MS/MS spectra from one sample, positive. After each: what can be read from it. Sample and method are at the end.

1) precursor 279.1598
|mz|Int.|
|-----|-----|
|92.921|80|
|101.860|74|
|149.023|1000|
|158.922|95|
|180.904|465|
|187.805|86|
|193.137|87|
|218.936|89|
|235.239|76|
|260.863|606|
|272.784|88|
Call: The ion is C16H23O4+. A better scan would help confirm this. Observed at 0.1 min.

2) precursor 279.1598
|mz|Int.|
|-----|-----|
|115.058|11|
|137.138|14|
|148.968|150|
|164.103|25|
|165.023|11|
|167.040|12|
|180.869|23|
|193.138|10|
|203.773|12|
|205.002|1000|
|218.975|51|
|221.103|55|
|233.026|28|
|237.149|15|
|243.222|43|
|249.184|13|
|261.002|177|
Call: Ion formula probably C16H23O4+. A better scan would help confirm this. Some main peaks are unassigned, so the spectrum may be mixed. Observed at 0.1 min.

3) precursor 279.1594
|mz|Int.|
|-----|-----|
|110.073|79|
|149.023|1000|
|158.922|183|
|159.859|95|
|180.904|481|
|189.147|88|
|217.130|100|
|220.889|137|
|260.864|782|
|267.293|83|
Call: The ion is C16H23O4+. A better scan would help confirm this. Observed at 0.3 min.

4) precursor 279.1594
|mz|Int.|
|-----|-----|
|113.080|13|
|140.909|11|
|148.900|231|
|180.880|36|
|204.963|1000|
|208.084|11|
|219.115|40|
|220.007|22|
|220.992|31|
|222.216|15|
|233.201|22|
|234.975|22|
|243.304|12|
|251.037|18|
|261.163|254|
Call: The ion is C16H23O4+. A better scan would help confirm this. Some main peaks are unassigned, so the spectrum may be mixed. Observed at 0.3 min.

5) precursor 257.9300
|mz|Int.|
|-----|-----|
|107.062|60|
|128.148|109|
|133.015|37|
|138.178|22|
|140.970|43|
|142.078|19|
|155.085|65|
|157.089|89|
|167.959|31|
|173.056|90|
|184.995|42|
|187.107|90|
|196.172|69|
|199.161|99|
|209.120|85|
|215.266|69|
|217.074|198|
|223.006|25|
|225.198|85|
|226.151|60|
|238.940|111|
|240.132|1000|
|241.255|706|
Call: No annotation. Observed at 0.4 min.

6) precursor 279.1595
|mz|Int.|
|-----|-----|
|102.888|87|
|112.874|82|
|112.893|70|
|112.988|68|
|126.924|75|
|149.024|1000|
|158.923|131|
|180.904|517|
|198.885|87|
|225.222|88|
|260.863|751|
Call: Ion formula probably C16H23O4+. A better scan would help confirm this. Observed at 0.5 min.

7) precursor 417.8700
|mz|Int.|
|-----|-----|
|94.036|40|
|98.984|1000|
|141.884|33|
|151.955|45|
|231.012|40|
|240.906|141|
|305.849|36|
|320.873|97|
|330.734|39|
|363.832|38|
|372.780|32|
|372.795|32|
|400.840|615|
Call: Likely inorganic or metal-containing ion. Estimated probability 0.80. Observed at 0.6 min.

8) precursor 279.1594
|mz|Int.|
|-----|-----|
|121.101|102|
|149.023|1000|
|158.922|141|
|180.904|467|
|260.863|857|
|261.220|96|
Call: Ion C16H23O4+, likely [M+H]+ of C16H22O4; structure open. Observed at 0.7 min.

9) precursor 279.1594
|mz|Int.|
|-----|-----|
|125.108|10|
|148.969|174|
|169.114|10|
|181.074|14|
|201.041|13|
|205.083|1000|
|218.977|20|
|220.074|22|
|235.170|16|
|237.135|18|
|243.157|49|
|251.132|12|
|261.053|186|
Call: Ion formula probably C16H23O4+. A better scan would help confirm this. Some main peaks are unassigned, so the spectrum may be mixed. Observed at 0.8 min.

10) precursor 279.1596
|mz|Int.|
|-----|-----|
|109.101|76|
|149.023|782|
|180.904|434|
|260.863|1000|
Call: The ion is C16H23O4+. A better scan would help confirm this. Observed at 0.9 min.

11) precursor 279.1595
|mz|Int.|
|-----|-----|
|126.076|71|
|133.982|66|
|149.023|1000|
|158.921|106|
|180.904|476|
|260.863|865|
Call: The ion is C16H23O4+. A better scan would help confirm this. Observed at 1.1 min.

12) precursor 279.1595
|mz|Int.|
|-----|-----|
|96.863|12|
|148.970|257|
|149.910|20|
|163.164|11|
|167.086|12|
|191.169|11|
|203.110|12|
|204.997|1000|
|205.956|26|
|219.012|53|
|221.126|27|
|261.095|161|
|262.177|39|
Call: The ion is C16H23O4+. A better scan would help confirm this. Some main peaks are unassigned, so the spectrum may be mixed. Observed at 1.2 min.

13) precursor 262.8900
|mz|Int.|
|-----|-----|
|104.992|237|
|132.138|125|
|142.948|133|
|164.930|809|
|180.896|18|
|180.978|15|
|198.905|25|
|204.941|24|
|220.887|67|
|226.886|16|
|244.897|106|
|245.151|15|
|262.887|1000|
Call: Likely inorganic or metal-containing ion. Estimated probability 0.80. Observed at 1.2 min.

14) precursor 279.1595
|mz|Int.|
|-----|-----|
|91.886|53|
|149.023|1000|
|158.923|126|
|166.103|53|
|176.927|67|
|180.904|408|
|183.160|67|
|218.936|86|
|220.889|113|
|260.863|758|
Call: The ion is C16H23O4+. A better scan would help confirm this. Observed at 1.4 min.

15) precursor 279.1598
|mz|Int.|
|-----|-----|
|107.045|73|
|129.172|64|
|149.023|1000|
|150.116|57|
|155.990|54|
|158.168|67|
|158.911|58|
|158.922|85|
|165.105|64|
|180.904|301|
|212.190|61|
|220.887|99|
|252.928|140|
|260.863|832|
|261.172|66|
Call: The ion is C16H23O4+. A better scan would help confirm this. Observed at 1.5 min.

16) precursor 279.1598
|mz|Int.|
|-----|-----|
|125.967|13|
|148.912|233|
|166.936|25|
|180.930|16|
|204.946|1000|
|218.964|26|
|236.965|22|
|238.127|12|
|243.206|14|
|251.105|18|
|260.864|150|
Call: Ion formula probably C16H23O4+. A better scan would help confirm this. Some main peaks are unassigned, so the spectrum may be mixed. Observed at 1.6 min.

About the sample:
Sample origin: Homo sapiens
Acquired on: LTQ Velos ETD
Method: LC-MS/MS lipidomics positive mode
Clinical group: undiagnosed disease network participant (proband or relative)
Material: blood plasma
Dataset: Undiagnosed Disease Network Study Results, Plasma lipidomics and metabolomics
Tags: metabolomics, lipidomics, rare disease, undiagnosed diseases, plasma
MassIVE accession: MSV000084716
